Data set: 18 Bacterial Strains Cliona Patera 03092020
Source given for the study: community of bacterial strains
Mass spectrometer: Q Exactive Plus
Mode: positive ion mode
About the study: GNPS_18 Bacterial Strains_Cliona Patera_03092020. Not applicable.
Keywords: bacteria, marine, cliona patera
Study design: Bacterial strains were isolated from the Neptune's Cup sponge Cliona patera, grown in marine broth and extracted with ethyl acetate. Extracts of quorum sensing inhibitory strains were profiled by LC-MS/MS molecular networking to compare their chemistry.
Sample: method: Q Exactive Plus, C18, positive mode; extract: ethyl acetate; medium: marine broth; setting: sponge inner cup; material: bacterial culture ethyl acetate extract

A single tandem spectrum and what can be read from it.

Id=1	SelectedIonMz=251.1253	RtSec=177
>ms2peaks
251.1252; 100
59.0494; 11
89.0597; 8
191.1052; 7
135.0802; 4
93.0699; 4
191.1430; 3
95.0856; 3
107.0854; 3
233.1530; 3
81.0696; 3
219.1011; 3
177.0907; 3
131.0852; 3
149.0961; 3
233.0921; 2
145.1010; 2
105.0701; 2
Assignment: Tentative composition C12H20NaO4+. Confidence 0.69.
